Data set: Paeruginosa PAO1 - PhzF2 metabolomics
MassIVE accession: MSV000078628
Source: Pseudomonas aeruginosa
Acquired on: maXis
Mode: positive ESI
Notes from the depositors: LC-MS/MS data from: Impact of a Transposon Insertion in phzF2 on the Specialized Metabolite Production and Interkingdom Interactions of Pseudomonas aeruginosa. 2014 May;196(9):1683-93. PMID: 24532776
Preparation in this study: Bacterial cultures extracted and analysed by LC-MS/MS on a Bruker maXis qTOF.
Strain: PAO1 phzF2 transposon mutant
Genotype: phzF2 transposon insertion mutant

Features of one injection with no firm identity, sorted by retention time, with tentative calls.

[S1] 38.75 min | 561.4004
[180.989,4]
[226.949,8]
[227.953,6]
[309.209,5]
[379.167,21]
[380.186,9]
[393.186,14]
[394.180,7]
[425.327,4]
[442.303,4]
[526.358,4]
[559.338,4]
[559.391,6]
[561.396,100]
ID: Precursor loses H2O + NH3 to 526.358. Formula: undetermined. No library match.

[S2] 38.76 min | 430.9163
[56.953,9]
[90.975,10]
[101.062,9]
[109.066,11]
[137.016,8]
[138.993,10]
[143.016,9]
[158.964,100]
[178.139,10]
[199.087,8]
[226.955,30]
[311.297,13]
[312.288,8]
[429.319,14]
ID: Likely inorganic or metal-containing ion. (p = 0.80)

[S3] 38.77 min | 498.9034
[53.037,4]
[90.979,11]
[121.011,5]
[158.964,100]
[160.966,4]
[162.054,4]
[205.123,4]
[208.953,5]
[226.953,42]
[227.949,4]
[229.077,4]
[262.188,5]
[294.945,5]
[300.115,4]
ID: Likely inorganic or metal-containing ion. (p = 0.80)

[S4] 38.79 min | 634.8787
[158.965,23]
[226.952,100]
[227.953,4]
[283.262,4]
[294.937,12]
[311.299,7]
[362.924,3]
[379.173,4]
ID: Likely inorganic or metal-containing ion. (p = 0.80)

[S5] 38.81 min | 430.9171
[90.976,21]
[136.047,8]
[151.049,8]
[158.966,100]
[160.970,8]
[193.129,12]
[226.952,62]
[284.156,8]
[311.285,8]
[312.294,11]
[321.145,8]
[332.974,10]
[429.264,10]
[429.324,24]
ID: Likely inorganic or metal-containing ion. A better scan would help confirm this. (p = 0.78)

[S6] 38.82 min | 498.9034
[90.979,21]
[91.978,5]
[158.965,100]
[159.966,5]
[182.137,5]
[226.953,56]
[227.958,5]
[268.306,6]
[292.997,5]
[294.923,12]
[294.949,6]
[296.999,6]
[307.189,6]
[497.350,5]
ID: Likely inorganic or metal-containing ion. (p = 0.80)

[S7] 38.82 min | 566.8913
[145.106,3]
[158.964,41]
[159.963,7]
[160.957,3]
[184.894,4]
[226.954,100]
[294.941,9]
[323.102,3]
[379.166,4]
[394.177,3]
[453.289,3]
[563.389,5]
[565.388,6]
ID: Probably not a sample metabolite as such: salt cluster ion, C8O8F12Na5+. (p = 0.53)

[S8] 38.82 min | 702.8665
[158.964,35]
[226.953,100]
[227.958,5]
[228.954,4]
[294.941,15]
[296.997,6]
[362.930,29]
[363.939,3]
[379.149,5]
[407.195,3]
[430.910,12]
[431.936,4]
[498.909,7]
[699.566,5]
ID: Probably not a sample metabolite as such: salt cluster ion, C7H14O21P2Na9+. (p = 0.82)
